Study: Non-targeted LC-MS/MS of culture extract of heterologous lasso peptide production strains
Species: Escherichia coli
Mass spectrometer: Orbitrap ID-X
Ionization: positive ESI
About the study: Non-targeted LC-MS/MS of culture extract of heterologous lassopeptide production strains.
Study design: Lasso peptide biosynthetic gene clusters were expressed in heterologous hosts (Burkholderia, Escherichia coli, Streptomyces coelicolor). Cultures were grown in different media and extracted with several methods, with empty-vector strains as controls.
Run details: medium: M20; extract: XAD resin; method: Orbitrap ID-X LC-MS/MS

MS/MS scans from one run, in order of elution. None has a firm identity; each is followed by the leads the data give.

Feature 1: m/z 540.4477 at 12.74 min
89.060,100.00
133.086,67.92
327.202,55.08 = C14H31O8+
177.112,12.55
283.176,4.84 = C12H27O7+
239.149,4.65 = C10H23O6+
Annotation: Tentatively CCCCCCCCCCCCCCOCCOCCOCCOCCOCCOCCOCCO or a related isomer (C28H58O8, [M+NH4]+). Likely class: Organooxygen compounds. (p = 0.61).
Structure candidates for C28H58O8 [M+NH4]+, most likely first: CCCCCCCCCCCCCCOCCOCCOCCOCCOCCOCCOCCO 61%; other 39%

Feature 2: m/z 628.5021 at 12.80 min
89.060,100.00 = C4H9O2+
133.086,62.35
415.255,32.03 = C18H39O10+
177.112,14.00 = C8H17O4+
87.044,7.19 = C4H7O2+
Annotation: Tentatively CCCCCCCCCCCCCCOCCOCCOCCOCCOCCOCCOCCOCCOCCO or a related isomer (C32H66O10, [M+NH4]+). Likely class: Organooxygen compounds. (p = 0.66).
Structure candidates for C32H66O10 [M+NH4]+, most likely first: CCCCCCCCCCCCCCOCCOCCOCCOCCOCCOCCOCCOCCOCCO 66%; other 34%

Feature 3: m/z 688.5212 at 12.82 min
89.060,100.00 = C4H9O2+
133.086,66.99
157.123,50.93 = C9H17O2+
115.075,30.91 = C6H11O2+
99.080,27.51 = C6H11O+
503.309,22.42
87.044,16.14 = C4H7O2+
371.242,14.84 = C20H35O6+
429.285,14.70
177.112,14.36 = C8H17O4+
81.070,11.99 = C6H9+
97.065,10.56 = C6H9O+
81.031,10.06
117.091,8.86 = C6H13O2+
353.230,6.88
487.328,6.71
158.126,6.49
215.165,5.82 = C12H23O3+
295.190,5.77 = C17H27O4+
101.096,5.01 = C6H13O+
372.246,4.64
Annotation: Likely formula C34H70O12 ([M+NH4]+, ion C34H74NO12+). Likely class: Organooxygen compounds. This scan alone may not settle the call. (p = 0.80).
Structure candidates for C34H70O12 [M+NH4]+, most likely first: CCCCCCCCCCCCOCCOCCOCCOCCOCCOCCOCCOCCOCCOCCOCCO 26%; CCCCCCCCCCC(C)OCCOCCOCCOCCOCCOCCOCCOCCOCCOCCOCCO (in silico) 3%; other 71%

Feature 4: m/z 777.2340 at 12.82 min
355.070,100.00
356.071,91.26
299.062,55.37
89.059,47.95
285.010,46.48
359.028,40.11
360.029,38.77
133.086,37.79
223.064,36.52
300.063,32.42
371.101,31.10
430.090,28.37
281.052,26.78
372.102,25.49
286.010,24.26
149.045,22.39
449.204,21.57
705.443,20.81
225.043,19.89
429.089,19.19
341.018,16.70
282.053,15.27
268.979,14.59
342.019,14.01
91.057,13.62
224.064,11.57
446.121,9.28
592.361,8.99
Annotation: Fragments with one fitting formula: 149.045 C5H9O5+, 89.059 C4H9O2+. No formula scored well. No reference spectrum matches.

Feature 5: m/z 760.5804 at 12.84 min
89.060,100.00 = C4H9O2+
133.086,88.82
547.333,34.77 = C24H51O13+
177.113,21.72 = C8H17O4+
195.003,15.43
87.044,12.23 = C4H7O2+
760.574,8.78 = C38H82NO13+ (precursor)
603.534,8.29
221.139,5.02 = C10H21O5+
197.008,4.65
131.070,4.36 = C6H11O3+
175.097,4.16 = C8H15O4+
Annotation: Likely formula C38H78O13 ([M+NH4]+, ion C38H82NO13+). Likely class: Organooxygen compounds. (p = 0.80).
Structure candidates for C38H78O13 [M+NH4]+, most likely first: CCCCCCCCCCCCCCOCCOCCOCCOCCOCCOCCOCCOCCOCCOCCOCCOCCO 36%; CCCCCCCCCCCCC(C)OCCOCCOCCOCCOCCOCCOCCOCCOCCOCCOCCOCCO (in silico) 3%; other 61%

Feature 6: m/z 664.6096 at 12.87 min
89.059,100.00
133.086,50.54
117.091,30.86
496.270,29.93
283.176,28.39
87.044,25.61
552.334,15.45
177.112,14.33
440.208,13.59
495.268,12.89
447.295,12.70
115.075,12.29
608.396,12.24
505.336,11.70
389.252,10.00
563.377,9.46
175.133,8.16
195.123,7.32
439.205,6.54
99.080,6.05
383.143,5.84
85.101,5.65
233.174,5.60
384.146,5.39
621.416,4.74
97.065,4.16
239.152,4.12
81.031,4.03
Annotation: Fragments with one fitting formula: 117.091 C6H13O2+, 115.075 C6H11O2+, 99.080 C6H11O+, 89.059 C4H9O2+, 87.044 C4H7O2+, 85.101 C6H13+. No formula scored well. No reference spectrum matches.

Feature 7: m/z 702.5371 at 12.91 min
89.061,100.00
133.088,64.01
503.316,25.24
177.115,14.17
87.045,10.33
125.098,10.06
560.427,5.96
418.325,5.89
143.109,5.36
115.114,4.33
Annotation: Ion formula probably C35H76NO12+.

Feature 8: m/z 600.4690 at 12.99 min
89.060,100.00 = C4H9O2+
133.086,59.81
415.255,29.54 = C18H39O10+
177.112,13.49 = C8H17O4+
87.044,6.98 = C4H7O2+
Annotation: [M+NH4]+ of C30H62O10; probably Polidocanol, CCCCCCCCCCCCOCCOCCOCCOCCOCCOCCOCCOCCOCCO or a near isomer. Likely class: Organooxygen compounds. (p = 0.86).
Structure candidates for C30H62O10 [M+NH4]+, most likely first: Polidocanol, CCCCCCCCCCCCOCCOCCOCCOCCOCCOCCOCCOCCOCCO 86%; other 14%

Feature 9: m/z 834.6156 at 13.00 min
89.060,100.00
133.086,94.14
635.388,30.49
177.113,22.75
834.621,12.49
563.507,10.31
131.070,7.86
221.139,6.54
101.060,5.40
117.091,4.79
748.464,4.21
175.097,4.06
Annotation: Fragments with one fitting formula: 131.070 C6H11O3+, 101.060 C5H9O2+, 89.060 C4H9O2+. No formula scored well. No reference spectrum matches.

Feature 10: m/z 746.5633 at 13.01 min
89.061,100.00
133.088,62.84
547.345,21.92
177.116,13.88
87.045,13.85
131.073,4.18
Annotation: Ion formula probably C37H80NO13+.

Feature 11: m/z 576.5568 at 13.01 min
195.123,100.00 = C8H19O5+
89.060,52.64
133.086,29.69
177.112,6.04
151.097,4.57 = C6H15O4+
Annotation: Likely formula C34H70O5 ([M+NH4]+, ion C34H74NO5+). (p = 0.87).
Structure candidates for C34H70O5 [M+NH4]+, most likely first: CCCCCCCCCCCCCCCCCCCCCCCCCCOCCOCCOCCOCCO (in silico) 17%; CCCCCCCCCCCCCOCCOCCOCCOCCOCCCCCCCCCCCCC 7%; other 76%

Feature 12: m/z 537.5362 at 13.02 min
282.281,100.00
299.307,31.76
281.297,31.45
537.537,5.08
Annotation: The ion is C34H69N2O2+.

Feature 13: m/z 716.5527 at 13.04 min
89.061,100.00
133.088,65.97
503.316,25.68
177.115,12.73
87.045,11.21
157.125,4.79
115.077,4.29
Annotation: Ion formula probably C36H78NO12+. This scan alone may not settle the call.

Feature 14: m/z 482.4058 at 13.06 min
89.060,100.00
283.176,59.52 = C12H27O7+
133.086,56.84
177.113,12.67
195.123,5.47 = C8H19O5+
239.149,4.79 = C10H23O6+
Annotation: Likely formula C25H52O7 ([M+NH4]+, ion C25H56NO7+). Likely class: Organooxygen compounds. (p = 0.89).
Structure candidates for C25H52O7 [M+NH4]+, most likely first: CCCCCCCCCCCCCOCCOCCOCCOCCOCCOCCO 27%; CCCCCCCCCCCC(C)OCCOCCOCCOCCOCCOCCO (in silico) 8%; other 65%

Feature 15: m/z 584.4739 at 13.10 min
89.060,100.00 = C4H9O2+
133.086,61.43
371.227,39.04 = C16H35O9+
177.112,12.65 = C8H17O4+
87.044,5.05 = C4H7O2+
Annotation: Tentatively CCCCCCCCCCCCCCOCCOCCOCCOCCOCCOCCOCCOCCO or a related isomer (C30H62O9, [M+NH4]+). Likely class: Organooxygen compounds. (p = 0.60).
Structure candidates for C30H62O9 [M+NH4]+, most likely first: CCCCCCCCCCCCCCOCCOCCOCCOCCOCCOCCOCCOCCO 60%; other 40%
